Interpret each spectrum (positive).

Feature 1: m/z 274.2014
95.049 (4), 109.065 (4), 133.101 (3), 137.060 (2), 154.086 (5), 155.070 (2), 161.096 (3), 165.127 (3), 179.107 (30, C11H15O2+ (C3H13NO2 lost)), 193.049 (2), 193.122 (100, C12H17O2+ (C2H11NO2 lost)), 197.117 (3), 211.133 (16, C12H19O3+ (C2H9NO lost)), 229.144 (2)
Best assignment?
Ion C14H28NO4+, likely [M+NH4]+ of C14H24O4; structure open. Estimated probability 0.89. Elutes at 2.9 min.

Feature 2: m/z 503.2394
136.076 (3), 149.060 (4), 150.188 (2), 177.091 (3), 204.078 (2), 204.103 (4, C12H14NO2+), 205.086 (90, C12H13O3+), 206.119 (3), 216.138 (4), 233.117 (100, C14H17O3+), 234.149 (6, C14H20NO2+), 241.049 (4, C14H9O4+), 441.879 (2), 457.198 (4), 461.228 (4, C24H33N2O7+ (C2H2O lost)), 467.225 (3), 485.228 (27, C26H33N2O7+ (H2O lost)), 503.239 (95, C26H35N2O8+ precursor)
Best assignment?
Best ion formula, uncertain: C26H35N2O8+. Estimated probability 0.78. Elutes at 3.0 min.

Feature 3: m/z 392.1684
90.976 (3), 91.905 (3), 149.024 (35, C8H5O3+), 150.027 (18), 167.034 (5, C8H7O4+), 273.158 (5), 346.165 (14), 374.158 (6, C18H25NNaO6+ (H2O lost)), 392.166 (100, C18H27NNaO7+ precursor)
Which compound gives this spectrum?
Ion C18H27NNaO7+, likely [M+Na]+ of C18H27NO7; structure open. This ion alone may not settle the call. Estimated probability 0.77. Elutes at 3.0 min.

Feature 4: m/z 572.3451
98.060 (12, C5H8NO+), 120.081 (32, C8H10N+), 126.055 (14, C6H8NO2+), 167.118 (7, C9H15N2O+), 169.134 (67, C9H17N2O+), 195.112 (5, C10H15N2O2+), 197.129 (53, C10H17N2O2+), 217.134 (33, C13H17N2O+), 245.128 (30, C14H17N2O2+), 279.171 (16, C15H23N2O3+), 294.182 (6, C15H24N3O3+), 360.189 (7, C14H26N5O6+), 376.223 (37, C20H30N3O4+), 387.471 (5), 433.000 (5), 435.825 (5), 441.182 (4), 441.246 (6), 473.276 (100, C25H37N4O5+ (C5H9NO lost)), 554.326 (5), 572.345 (22, C30H46N5O6+ precursor)
What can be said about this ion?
Tentatively CC(C)CC(NC(=O)C(Cc1ccccc1)NC(=O)C1CCCN1C(=O)C1CCCN1C(=O)C(N)C(C)C)C(=O)O or a related isomer (C30H45N5O6, [M+H]+). Likely class: Polypeptides. Estimated probability 0.57. Elutes at 3.0 min.
Candidates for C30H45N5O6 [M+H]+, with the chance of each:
  CC(C)CC(NC(=O)C(Cc1ccccc1)NC(=O)C1CCCN1C(=O)C1CCCN1C(=O)C(N)C(C)C)C(=O)O: 0.57
  CCC(C)C(NC(=O)C(Cc1ccccc1)NC(=O)C1CCCN1C(=O)C1CCCN1C(=O)C(N)C(C)C)C(=O)O (in silico): 0.05
  something else: 0.38

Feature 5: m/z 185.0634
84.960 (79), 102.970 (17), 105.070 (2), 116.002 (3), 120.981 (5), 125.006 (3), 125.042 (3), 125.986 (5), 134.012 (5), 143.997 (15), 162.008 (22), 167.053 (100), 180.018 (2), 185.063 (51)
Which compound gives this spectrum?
Best ion formula, uncertain: C9H13O2S+. This ion alone may not settle the call. Elutes at 3.0 min.

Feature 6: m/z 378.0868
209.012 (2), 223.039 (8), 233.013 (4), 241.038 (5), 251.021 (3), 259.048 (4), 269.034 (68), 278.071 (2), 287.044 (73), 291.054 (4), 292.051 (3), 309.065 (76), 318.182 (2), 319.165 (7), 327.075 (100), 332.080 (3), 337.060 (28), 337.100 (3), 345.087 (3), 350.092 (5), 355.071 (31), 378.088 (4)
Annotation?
Reads as metal adduct ion. Estimated probability 0.52. Elutes at 3.0 min.

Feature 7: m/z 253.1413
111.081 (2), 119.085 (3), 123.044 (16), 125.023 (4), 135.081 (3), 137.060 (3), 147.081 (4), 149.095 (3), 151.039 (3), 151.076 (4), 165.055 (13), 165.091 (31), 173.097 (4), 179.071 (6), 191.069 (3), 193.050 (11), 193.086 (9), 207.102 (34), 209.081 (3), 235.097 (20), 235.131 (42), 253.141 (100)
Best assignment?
Mass differences fit H2O to 235.131. Small ions: 119.085 C9H11+. Elutes at 3.1 min.

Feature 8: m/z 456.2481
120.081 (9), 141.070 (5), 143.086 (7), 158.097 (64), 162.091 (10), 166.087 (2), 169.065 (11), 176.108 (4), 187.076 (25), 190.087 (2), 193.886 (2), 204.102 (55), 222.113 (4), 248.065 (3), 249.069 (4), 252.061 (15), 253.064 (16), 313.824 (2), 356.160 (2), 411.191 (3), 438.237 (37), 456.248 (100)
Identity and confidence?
Mass differences fit H2O to 438.237. Small ions: 158.097 C11H12N+, 143.086 C11H11+, 141.070 C11H9+, 120.081 C8H10N+. Elutes at 3.1 min.

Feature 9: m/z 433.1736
183.078 (3), 209.058 (2), 212.069 (2), 226.084 (4, C12H13NNaO2+), 230.079 (100, C11H13NNaO3+), 372.158 (19, C22H23NNaO3+ (CH3NO2 lost)), 388.152 (38, C22H23NNaO4+ (CH3NO lost)), 433.173 (87, C23H26N2NaO5+ precursor)
Best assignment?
Ion C23H26N2NaO5+, likely [M+Na]+ of C23H26N2O5; structure open. Likely class: Carboxylic acids and derivatives. Estimated probability 0.87. Elutes at 3.1 min.
Candidates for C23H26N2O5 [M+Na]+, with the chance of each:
  Quinaprilat, CC(NC(CCc1ccccc1)C(=O)O)C(=O)N1Cc2ccccc2CC1C(=O)O: 0.14
  something else: 0.86

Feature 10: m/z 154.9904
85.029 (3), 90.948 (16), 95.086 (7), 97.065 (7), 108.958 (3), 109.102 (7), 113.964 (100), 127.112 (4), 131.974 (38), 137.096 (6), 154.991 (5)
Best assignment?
Reads as iron adduct ion (FeC4H7N2O+). Estimated probability 0.92. Elutes at 3.1 min.

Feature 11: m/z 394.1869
141.055 (20, C7H9O3+), 167.070 (98, C9H11O3+), 181.086 (2), 183.065 (7, C9H11O4+), 209.081 (100, C11H13O4+), 307.117 (6, C16H19O6+ (C4H9NO lost)), 349.128 (7, C18H21O7+ (C2H7N lost))
Which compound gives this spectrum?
Ion C20H28NO7+, likely [M+NH4]+ of C20H24O7; structure open. Estimated probability 0.71. Elutes at 3.1 min.

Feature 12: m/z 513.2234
103.054 (7, C8H7+), 117.070 (29, C9H9+), 118.065 (79, C8H8N+), 120.081 (10, C8H10N+), 141.070 (16, C11H9+), 146.061 (9, C9H8NO+), 156.081 (45, C11H10N+), 158.097 (67, C11H12N+), 159.080 (9, C11H11O+), 160.076 (12, C10H10NO+), 162.092 (7, C10H12NO+), 164.071 (19, C9H10NO2+), 174.092 (21, C11H12NO+), 184.076 (9, C12H10NO+), 185.060 (16, C12H9O2+), 188.071 (100, C11H10NO2+), 202.086 (70, C12H12NO2+), 203.070 (82, C12H11O3+), 206.081 (35, C11H12NO3+), 258.128 (7, C19H16N+), 407.160 (28, C23H23N2O5+), 425.172 (15, C23H25N2O6+ (C4H8O2 lost))
What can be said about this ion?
Best ion formula, uncertain: C27H33N2O8+. Estimated probability 0.59. Elutes at 3.2 min.

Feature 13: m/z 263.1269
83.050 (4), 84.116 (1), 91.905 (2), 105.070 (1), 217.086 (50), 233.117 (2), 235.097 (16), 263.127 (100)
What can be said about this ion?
Composition C13H20NaO4+; not identified further. This ion alone may not settle the call. Elutes at 3.2 min.

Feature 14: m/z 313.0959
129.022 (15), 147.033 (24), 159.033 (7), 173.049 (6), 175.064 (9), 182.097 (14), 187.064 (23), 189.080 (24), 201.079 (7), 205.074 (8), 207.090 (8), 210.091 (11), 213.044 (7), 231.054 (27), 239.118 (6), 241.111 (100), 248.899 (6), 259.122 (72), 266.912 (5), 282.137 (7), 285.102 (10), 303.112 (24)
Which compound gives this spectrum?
Reads as calcium adduct ion (CaC14H20NO3Na+). Estimated probability 0.54. Elutes at 3.3 min.

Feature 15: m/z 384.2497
95.086 (5, C7H11+), 109.101 (3), 112.112 (6, C7H14N+), 137.096 (9, C9H13O+), 154.123 (100, C9H16NO+), 196.134 (12, C11H18NO2+), 210.112 (3), 213.160 (23, C11H21N2O2+), 269.150 (15, C13H21N2O4+), 325.213 (4, C17H29N2O4+ (C2H5NO lost)), 384.249 (6, C19H34N3O5+ precursor)
Identity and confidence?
Ion C19H34N3O5+, likely [M+H]+ of C19H33N3O5; structure open. Estimated probability 0.78. Elutes at 3.3 min.

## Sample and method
Organism: Bacillus subtilis
Mass spectrometer: Q Exactive
Study design: Bacillus subtilis variants recovered before (pre-ST) and after (post-ST) coculture with the soil fungus Setophoma terrestris were profiled by LC-MS/MS. The study asks how the metabolome changed, notably lipopeptides, and what drives the gain of antifungal activity. Many runs here (Bsub4_N) are bioactivity-guided fractions.
Title: Bacillus-Fungus interaction IV
Tags: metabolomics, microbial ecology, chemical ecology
